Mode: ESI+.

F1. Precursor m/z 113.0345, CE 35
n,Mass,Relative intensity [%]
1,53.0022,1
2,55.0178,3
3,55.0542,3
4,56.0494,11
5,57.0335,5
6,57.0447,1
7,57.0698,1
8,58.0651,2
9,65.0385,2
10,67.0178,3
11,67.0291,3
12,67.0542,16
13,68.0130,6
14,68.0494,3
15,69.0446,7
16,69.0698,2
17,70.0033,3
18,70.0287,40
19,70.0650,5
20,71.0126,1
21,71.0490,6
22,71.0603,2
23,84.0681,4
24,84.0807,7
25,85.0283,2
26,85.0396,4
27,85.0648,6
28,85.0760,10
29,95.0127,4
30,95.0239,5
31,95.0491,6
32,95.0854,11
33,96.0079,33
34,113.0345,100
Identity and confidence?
[M+H]+ of C4H4N2O2; best candidate, uncertain: Uracil, O=c1cc[nH]c(=O)[nH]1. Confidence 0.63. The spectrum may be mixed. It comes off at 2.2 min.
Fragment ions: 113.0345 C4H5N2O2+ precursor; 96.0079 C4H2NO2+ loss of NH3; 95.0239 C4H3N2O+ loss of H2O; 85.0396 C3H5N2O+ loss of CO; 70.0287 C3H4NO+ loss of HNCO; 69.0446 C3H5N2+ loss of CO2; 68.0130 C3H2NO+ loss of CH3NO; 67.0291 C3H3N2+ loss of CH2O2; 57.0335 C3H5O+ loss of CN2O; 55.0178 C3H3O+ loss of CH2N2O
Structure candidates for C4H4N2O2 [M+H]+, most likely first: Uracil, O=c1cc[nH]c(=O)[nH]1 (0.63); other (0.37)

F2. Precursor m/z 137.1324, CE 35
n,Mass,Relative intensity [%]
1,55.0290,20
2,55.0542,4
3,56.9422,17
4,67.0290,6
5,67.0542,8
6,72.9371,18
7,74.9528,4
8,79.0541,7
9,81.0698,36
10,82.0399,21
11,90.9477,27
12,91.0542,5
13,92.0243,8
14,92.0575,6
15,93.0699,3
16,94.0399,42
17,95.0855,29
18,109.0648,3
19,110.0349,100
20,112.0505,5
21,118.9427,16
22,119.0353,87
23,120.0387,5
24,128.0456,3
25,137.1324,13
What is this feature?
Ion formula C10H17+; adduct and structure open. The spectrum may be mixed. It comes off at 2.0 min.

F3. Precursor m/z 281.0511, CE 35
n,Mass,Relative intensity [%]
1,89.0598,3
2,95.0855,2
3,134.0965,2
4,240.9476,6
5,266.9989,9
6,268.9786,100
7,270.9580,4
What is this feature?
Likely inorganic or metal-containing ion. Confidence 0.80. It comes off at 2.0 min.

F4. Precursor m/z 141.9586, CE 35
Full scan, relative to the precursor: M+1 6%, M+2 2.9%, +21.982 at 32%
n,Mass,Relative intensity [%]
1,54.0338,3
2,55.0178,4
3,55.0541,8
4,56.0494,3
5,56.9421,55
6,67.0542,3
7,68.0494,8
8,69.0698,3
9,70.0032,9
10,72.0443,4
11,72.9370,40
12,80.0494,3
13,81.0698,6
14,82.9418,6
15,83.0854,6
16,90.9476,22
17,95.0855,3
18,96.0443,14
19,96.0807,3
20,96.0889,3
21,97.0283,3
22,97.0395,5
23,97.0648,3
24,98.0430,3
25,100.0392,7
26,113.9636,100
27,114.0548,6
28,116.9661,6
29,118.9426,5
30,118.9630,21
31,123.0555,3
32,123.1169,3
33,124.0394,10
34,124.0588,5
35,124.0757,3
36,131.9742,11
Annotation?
Reads as iron adduct ion (FeC3H4NO2+). Confidence 0.97. It comes off at 2.2 min.

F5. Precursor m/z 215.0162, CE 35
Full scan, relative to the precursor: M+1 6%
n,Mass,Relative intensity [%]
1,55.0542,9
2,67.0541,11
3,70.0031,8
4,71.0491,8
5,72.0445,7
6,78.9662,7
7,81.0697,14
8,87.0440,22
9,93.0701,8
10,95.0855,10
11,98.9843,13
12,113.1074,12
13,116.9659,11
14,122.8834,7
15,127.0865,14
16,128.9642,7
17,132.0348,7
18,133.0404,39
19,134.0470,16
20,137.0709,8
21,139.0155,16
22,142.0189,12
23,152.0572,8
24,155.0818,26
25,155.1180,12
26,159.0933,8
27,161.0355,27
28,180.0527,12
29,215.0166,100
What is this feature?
Low-mass fragments fit 87.0440 C4H7O2+. It comes off at 2.1 min.

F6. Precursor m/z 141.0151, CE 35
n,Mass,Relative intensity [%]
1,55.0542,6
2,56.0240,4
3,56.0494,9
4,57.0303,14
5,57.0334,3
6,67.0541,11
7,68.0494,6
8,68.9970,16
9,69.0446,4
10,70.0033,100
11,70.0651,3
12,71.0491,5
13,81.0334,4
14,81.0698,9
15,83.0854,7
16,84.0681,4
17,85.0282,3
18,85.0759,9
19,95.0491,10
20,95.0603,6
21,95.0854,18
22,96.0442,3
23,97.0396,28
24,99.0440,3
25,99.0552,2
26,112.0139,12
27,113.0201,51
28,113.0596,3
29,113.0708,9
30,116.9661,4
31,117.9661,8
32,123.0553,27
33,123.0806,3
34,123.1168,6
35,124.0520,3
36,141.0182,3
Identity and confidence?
Precursor loses CO to 113.0201. The spectrum may be mixed. It comes off at 2.1 min.

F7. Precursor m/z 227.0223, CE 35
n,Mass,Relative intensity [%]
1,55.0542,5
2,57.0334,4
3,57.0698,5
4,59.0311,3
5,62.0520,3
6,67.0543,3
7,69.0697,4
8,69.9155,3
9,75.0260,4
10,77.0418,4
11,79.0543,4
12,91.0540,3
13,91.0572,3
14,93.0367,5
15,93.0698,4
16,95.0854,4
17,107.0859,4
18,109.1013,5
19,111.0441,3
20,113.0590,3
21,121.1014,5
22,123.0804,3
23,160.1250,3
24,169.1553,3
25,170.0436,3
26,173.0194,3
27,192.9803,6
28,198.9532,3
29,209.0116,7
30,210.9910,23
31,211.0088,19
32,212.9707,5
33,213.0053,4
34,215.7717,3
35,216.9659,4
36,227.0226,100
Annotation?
Precursor loses H2O to 209.0116. Low-mass fragments fit 111.0441 C6H7O2+, 91.0540 C7H7+, 79.0543 C6H7+, 69.0697 C5H9+, 67.0543 C5H7+, 57.0698 C4H9+, 57.0334 C3H5O+, 55.0542 C4H7+. It comes off at 2.1 min.

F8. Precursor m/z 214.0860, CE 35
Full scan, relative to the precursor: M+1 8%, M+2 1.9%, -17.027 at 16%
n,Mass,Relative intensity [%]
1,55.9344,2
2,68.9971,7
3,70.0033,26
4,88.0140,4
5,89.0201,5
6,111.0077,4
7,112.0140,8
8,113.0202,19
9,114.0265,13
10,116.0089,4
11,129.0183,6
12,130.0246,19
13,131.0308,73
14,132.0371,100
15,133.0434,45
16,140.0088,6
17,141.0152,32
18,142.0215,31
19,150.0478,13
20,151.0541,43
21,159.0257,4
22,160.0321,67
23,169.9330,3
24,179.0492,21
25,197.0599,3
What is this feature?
Precursor loses H2O + NH3 to 179.0492. It comes off at 2.1 min.

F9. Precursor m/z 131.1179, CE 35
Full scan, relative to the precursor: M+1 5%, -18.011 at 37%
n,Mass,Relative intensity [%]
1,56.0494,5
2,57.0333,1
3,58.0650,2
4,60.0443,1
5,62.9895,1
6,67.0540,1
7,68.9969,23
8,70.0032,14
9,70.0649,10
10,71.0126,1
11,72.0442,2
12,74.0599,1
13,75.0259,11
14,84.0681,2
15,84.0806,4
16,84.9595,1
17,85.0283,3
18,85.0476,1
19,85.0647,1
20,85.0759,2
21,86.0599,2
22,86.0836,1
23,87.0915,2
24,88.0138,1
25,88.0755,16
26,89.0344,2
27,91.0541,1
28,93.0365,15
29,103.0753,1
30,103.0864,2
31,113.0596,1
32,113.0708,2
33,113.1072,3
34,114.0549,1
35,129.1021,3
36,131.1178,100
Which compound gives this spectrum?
Ion formula C6H15N2O+; adduct and structure open. May be an in-source fragment. It comes off at 2.1 min.

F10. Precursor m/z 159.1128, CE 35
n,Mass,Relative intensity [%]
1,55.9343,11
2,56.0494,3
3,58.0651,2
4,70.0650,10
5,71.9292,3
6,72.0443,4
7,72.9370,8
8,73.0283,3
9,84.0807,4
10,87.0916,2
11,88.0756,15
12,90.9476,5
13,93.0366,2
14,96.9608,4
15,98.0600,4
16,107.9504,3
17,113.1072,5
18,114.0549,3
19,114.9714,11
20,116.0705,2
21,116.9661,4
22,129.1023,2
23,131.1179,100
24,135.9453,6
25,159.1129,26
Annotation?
[M+H]+ of C7H14N2O2; a weak lead is 4-(2-hydroxyethyl)piperazine-1-carbaldehyde, O=CN1CCN(CCO)CC1 or something close to it. Confidence 0.52. The spectrum may be mixed. It comes off at 2.0 min.
Fragment ions: 159.1129 C7H15N2O2+ precursor; 131.1179 C6H15N2O+ loss of CO; 113.1072 C6H13N2+ loss of CH2O2; 88.0756 C4H10NO+ loss of C3H5NO; 84.0807 C5H10N+ loss of C2H5NO2; 70.0650 C4H8N+ loss of C3H7NO2
Structure candidates for C7H14N2O2 [M+H]+, most likely first: 4-(2-hydroxyethyl)piperazine-1-carbaldehyde, O=CN1CCN(CCO)CC1 (0.42); 2-(2-hydroxyethyl)piperazine-1-carbaldehyde, O=CN1CCNCC1CCO (0.03); other (0.55)

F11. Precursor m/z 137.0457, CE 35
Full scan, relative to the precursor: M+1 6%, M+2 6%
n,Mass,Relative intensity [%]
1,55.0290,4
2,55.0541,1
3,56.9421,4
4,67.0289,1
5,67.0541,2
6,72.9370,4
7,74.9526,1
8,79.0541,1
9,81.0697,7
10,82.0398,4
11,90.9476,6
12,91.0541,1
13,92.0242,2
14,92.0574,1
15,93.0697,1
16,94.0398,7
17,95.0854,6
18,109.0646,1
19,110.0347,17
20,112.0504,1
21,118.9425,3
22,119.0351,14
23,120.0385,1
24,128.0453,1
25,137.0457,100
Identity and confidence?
[M+H]+ of C5H4N4O; probably Hypoxanthine, Oc1ncnc2nc[nH]c12 or a near isomer. Confidence 0.71. It comes off at 2.0 min.
Fragment ions: 137.0457 C5H5N4O+ precursor; 119.0351 C5H3N4+ loss of H2O; 110.0347 C4H4N3O+ loss of HCN; 94.0398 C4H4N3+ loss of HNCO; 92.0242 C4H2N3+ loss of CH3NO; 82.0398 C3H4N3+ loss of C2HNO; 67.0289 C3H3N2+ loss of C2H2N2O; 55.0290 C2H3N2+ loss of C3H2N2O
Structure candidates for C5H4N4O [M+H]+, most likely first: Hypoxanthine, Oc1ncnc2nc[nH]c12 (0.43); other (0.57)

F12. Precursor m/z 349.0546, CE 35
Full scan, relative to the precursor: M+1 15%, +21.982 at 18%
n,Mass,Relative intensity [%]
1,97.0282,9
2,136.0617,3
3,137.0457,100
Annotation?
[M+H]+ of C10H13N4O8P, probably Inosine-5'-monophosphate, O=c1nc[nH]c2c1ncn2C1OC(COP(=O)(O)O)C(O)C1O. Confidence 0.88. It comes off at 1.9 min.
Fragment ions: 137.0457 C5H5N4O+ (*n1cnc2c(=O)nc[nH]c21); 97.0282 C5H5O2+
Structure candidates for C10H13N4O8P [M+H]+, most likely first: Inosine-5'-monophosphate, O=c1nc[nH]c2c1ncn2C1OC(COP(=O)(O)O)C(O)C1O (0.88); other (0.12)

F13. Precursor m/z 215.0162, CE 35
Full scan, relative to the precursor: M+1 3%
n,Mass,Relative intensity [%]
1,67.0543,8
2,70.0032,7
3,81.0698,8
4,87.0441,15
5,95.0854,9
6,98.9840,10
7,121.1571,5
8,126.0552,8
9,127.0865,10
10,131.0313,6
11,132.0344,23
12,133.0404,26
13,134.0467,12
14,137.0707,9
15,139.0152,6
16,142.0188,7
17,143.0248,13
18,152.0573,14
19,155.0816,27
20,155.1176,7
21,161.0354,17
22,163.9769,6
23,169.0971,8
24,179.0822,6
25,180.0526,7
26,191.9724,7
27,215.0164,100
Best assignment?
Low-mass fragments fit 87.0441 C4H7O2+. It comes off at 1.8 min.

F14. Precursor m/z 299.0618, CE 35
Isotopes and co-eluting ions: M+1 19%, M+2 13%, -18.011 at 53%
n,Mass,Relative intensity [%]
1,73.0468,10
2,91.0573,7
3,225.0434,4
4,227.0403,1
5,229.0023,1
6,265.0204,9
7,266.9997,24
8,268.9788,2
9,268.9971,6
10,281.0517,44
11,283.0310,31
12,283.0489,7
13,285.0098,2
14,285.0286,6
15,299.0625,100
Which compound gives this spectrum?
Likely metal adduct ion. Confidence 0.52. It comes off at 1.8 min.

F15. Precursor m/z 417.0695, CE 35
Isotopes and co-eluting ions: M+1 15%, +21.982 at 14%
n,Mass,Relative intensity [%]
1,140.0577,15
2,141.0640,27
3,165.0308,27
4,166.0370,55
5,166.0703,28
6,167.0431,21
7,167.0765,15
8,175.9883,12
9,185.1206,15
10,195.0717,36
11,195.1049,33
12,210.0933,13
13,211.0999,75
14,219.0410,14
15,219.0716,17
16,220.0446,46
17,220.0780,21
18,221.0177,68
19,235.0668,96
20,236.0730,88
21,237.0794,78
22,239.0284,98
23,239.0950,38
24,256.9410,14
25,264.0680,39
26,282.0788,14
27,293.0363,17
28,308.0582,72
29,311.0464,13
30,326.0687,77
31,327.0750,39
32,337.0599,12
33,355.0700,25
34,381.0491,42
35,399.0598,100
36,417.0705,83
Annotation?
Precursor loses H2O to 399.0598, 2 H2O to 381.0491. It comes off at 2.1 min.

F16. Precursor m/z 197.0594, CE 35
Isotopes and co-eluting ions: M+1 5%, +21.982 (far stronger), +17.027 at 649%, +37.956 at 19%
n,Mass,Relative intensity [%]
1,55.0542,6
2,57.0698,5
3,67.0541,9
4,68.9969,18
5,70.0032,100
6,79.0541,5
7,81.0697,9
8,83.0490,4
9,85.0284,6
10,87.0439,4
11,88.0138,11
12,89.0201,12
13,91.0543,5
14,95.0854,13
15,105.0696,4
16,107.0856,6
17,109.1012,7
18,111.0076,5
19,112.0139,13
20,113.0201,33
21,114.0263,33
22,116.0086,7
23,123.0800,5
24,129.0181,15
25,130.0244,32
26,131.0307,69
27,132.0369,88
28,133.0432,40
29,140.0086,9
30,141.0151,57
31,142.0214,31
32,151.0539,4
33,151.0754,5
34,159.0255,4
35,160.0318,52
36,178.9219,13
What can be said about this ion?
Low-mass fragments fit 123.0800 C8H11O+, 55.0542 C4H7+. It comes off at 2.1 min.

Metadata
Sample origin: Homo sapiens
MS platform: Thermo Orbitrap Fusion Lumos Tribrid
Sample: method: reversed-phase positive mode; clinical group: leukemia; material: pre-infusion CD19 CAR-T cells; outcome: Long term responders; sample source: CAR-T cells
Data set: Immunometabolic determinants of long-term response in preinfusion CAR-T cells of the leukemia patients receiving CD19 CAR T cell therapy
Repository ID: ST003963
